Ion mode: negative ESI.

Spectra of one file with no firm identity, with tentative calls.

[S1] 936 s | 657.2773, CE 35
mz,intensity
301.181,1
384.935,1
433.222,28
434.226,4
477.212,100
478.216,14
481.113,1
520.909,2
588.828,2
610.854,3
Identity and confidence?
Ion formula probably C31H45O15-.
Peak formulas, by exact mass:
- 477.212 = C25H33O9-
- 433.222 = C24H33O7-

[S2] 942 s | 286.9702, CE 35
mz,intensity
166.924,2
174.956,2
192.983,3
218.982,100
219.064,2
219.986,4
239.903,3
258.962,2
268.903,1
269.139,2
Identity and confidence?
Reads as inorganic or metal-containing ion.

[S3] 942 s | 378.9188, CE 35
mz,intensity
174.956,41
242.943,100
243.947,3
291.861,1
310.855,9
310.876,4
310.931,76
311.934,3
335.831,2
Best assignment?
Reads as inorganic or metal-containing ion.

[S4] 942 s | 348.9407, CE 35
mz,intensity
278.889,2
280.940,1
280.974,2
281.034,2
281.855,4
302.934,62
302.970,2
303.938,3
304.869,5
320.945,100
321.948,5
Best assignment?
Reads as inorganic or metal-containing ion.

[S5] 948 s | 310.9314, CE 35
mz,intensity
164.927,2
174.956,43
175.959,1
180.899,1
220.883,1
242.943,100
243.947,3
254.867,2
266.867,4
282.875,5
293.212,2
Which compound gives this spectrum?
Reads as inorganic or metal-containing ion.

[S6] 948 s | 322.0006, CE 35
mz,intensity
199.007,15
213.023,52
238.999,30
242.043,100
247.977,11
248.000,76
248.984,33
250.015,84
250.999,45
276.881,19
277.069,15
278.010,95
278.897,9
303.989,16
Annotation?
Ion formula probably C11H7F3NO5S-.
Peak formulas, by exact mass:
- 303.989 = C11H5F3NO4S-
- 278.010 = C10H7F3NO3S-
- 250.999 = C9H6F3O3S-
- 248.984 = C9H4F3O3S-
- 248.000 = C9H5F3NO2S-
- 247.977 = C9H3F3O3S-•
- 242.043 = C11H7F3NO2-
- 238.999 = C8H6F3O3S-
- 199.007 = C8H7O4S-

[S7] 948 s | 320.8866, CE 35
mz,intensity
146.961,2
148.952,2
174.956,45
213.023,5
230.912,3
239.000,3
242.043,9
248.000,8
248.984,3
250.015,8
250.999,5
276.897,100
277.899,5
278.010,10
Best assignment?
Reads as inorganic or metal-containing ion.

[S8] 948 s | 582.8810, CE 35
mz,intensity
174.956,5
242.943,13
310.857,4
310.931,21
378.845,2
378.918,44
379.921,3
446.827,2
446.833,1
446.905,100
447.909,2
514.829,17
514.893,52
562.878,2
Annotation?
Reads as inorganic or metal-containing ion.

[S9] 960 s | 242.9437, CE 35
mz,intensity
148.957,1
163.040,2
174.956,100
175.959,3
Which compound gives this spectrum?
Reads as inorganic or metal-containing ion.

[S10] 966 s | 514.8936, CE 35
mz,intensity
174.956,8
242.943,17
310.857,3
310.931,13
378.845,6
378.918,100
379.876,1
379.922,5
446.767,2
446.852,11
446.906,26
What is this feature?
Reads as inorganic or metal-containing ion.

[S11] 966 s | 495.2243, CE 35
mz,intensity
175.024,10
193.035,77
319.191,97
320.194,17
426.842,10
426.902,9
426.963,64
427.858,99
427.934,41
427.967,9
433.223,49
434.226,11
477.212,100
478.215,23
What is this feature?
Ion formula probably C25H35O10-.
Possible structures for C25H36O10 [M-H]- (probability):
- Atractyligenin 2-glucuronide, C=C1C2CCC3C4(C)CC(OC5OC(C(=O)O)C(O)C(O)C5O)CC(C(=O)O)C4CCC3(C2)C1O (29%)
- not listed (71%)
Peak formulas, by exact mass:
- 477.212 = C25H33O9-
- 433.223 = C24H33O7-
- 319.191 = C19H27O4-
- 193.035 = C6H9O7-

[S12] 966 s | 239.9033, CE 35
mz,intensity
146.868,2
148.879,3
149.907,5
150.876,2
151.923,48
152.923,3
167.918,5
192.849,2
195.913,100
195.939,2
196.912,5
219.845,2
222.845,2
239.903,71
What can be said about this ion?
Reads as inorganic or metal-containing ion.

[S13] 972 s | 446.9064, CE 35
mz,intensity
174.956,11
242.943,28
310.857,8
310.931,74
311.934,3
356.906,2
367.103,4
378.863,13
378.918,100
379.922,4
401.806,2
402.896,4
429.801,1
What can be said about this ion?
Reads as inorganic or metal-containing ion.

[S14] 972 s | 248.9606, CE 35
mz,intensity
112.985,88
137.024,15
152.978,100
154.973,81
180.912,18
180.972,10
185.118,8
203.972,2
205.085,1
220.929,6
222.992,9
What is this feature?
Reads as inorganic or metal-containing ion.

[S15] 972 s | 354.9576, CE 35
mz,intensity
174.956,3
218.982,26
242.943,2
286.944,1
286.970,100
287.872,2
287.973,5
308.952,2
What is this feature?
Reads as inorganic or metal-containing ion.
